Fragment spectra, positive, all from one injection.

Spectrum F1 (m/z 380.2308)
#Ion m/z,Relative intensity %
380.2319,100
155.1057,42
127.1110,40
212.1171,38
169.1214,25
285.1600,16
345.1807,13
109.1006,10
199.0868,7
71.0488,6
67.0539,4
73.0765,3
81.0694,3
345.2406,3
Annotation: By mass alone: 169.1214 C10H17O2+, 155.1057 C9H15O2+, 127.1110 C8H15O+, 109.1006 C8H13+, 81.0694 C6H9+, 71.0488 C4H7O+, 67.0539 C5H7+. Tentative formulas, best first: C23H30N3O2+, score 0.19. Retention 539 s.

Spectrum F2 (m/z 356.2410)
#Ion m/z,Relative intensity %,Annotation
205.1212,100,
289.1783,68,C18H25O3+ (loss of CH9NO2)
321.2039,24,C19H29O4+ (loss of H2O + NH3)
95.0850,12,C7H11+
85.0643,12,C5H9O+
155.1055,11,C9H15O2+
125.0953,11,C8H13O+
109.1006,11,C8H13+
191.1054,11,C12H15O2+ (loss of C7H19NO3)
203.1266,10,C10H19O4+ (loss of C9H15NO)
81.0694,9,C6H9+
137.0954,8,C9H13O+
57.0699,8,C4H9+
163.0748,8,C10H11O2+ (loss of C9H23NO3)
Annotation: Ion C19H34NO5+, likely [M+NH4]+ of C19H30O5; structure open. Estimated probability 0.96. Retention 562 s.

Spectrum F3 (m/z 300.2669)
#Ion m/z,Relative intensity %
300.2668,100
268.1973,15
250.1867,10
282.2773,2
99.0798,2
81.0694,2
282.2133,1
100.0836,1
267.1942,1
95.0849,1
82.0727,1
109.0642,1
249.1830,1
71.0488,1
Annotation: Tentative composition C21H34N+. This ion alone may not settle the call. Retention 576 s.

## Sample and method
Source given for the study: environmental samples
Sample metadata: method: laboratory 30; material: algae extract; extract: PPL solid-phase extraction
Project: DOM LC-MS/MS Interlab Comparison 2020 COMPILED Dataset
